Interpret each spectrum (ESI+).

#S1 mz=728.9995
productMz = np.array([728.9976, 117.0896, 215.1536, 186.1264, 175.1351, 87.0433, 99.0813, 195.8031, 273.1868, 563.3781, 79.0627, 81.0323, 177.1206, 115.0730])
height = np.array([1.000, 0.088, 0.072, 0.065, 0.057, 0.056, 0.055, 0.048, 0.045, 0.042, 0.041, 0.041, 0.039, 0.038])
By mass alone: 99.0813 C6H11O+. Eluted at 8.1 min.

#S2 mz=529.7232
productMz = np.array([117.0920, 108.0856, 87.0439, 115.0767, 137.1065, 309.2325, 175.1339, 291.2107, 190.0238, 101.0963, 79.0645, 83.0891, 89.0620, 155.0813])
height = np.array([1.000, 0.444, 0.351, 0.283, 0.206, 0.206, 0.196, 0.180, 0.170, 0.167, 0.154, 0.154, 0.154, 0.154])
By mass alone: 101.0963 C6H13O+, 87.0439 C4H7O2+. Eluted at 8.7 min.

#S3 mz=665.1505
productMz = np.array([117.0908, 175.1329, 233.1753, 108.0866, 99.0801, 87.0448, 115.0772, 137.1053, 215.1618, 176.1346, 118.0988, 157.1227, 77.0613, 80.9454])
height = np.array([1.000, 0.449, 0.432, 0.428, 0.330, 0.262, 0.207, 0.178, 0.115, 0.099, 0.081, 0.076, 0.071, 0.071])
By mass alone: 157.1227 C9H17O2+, 87.0448 C4H7O2+. Eluted at 8.6 min.

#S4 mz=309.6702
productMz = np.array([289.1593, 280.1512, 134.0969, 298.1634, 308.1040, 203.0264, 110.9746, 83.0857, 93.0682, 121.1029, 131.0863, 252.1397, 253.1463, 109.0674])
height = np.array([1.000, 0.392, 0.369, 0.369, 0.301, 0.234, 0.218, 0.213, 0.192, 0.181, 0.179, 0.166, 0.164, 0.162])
By mass alone: 83.0857 C6H11+. Eluted at 4.3 min.

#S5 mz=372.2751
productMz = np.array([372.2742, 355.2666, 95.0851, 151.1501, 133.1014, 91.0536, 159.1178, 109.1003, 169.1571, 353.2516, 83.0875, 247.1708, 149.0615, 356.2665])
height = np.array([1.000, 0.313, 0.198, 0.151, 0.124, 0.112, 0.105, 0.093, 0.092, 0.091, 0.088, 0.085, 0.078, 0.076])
By mass alone: 159.1178 C12H15+, 133.1014 C10H13+. Eluted at 3.7 min.

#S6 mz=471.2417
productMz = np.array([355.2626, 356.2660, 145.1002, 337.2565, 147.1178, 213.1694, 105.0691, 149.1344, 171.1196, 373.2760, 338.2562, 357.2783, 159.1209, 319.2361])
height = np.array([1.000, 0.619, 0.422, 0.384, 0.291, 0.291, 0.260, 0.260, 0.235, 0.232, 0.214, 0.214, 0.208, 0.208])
The ion is C24H39O7S+. This scan alone may not settle the call. Much of the strong signal is not assigned to this ion. Eluted at 4.3 min.

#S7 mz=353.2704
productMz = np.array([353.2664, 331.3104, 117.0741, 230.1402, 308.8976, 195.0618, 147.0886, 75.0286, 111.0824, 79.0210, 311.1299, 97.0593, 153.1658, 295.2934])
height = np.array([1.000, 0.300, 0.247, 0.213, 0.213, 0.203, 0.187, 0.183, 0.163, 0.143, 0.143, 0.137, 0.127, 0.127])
Unassigned. Eluted at 6.8 min.

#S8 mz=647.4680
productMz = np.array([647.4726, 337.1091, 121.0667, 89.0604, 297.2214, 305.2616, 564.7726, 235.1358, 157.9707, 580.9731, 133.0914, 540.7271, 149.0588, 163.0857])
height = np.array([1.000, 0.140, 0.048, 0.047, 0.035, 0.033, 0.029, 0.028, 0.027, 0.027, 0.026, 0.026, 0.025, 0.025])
By mass alone: 89.0604 C4H9O2+. Eluted at 6.6 min.

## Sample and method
Source: Homo sapiens
Mass spectrometer: maXis
Sample: material: stool; cesarean delivery: No; treatment: antibiotic use: Never; clinical group: rotavirus vaccine responder; extract: 90% ethanol
Title: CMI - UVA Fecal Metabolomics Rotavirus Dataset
Keywords: CMI, GNPS, Fecal, Metabolomics
MassIVE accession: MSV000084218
